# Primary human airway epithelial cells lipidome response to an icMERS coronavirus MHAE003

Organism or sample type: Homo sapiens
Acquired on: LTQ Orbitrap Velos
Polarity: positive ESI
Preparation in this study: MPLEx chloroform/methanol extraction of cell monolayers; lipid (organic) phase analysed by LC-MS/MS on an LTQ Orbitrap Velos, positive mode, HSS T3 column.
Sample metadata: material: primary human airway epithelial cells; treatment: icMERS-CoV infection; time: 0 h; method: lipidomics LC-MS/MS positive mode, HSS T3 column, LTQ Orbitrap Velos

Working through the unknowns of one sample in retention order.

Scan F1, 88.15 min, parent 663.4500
439.203 ... 5 = C26H32O4P+; 495.265 ... 74 = C30H40O4P+ loss of C12H24; 551.328 ... 100 = C34H48O4P+ loss of C8H16; 607.390 ... 55 = C38H56O4P+ loss of C4H8; 663.453 ... 12 = C42H64O4P+ precursor
Interpretation: [M+H]+ of C42H63O4P, probably Tris(2,4-di-tert-butylphenyl)phosphate, CC(C)(C)c1ccc(OP(=O)(Oc2ccc(C(C)(C)C)cc2C(C)(C)C)Oc2ccc(C(C)(C)C)cc2C(C)(C)C)c(C(C)(C)C)c1. Class: Organic phosphoric acids and derivatives. Confidence 0.80.
Possible structures for C42H63O4P [M+H]+ (probability): 80% Tris(2,4-di-tert-butylphenyl)phosphate, CC(C)(C)c1ccc(OP(=O)(Oc2ccc(C(C)(C)C)cc2C(C)(C)C)Oc2ccc(C(C)(C)C)cc2C(C)(C)C)c(C(C)(C)C)c1; 4% tris(3,5-ditert-butylphenyl) phosphate, CC(C)(C)c1cc(OP(=O)(Oc2cc(C(C)(C)C)cc(C(C)(C)C)c2)Oc2cc(C(C)(C)C)cc(C(C)(C)C)c2)cc(C(C)(C)C)c1; 16% none of these

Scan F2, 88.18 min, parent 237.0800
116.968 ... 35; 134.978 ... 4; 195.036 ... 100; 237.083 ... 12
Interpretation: Probably not a sample metabolite as such: calcium adduct ion, CaC8H21O3S+. Confidence 0.93.

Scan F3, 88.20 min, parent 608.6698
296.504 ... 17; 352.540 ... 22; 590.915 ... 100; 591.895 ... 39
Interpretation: Tentative composition C41H86NO+. A better scan would help confirm this.
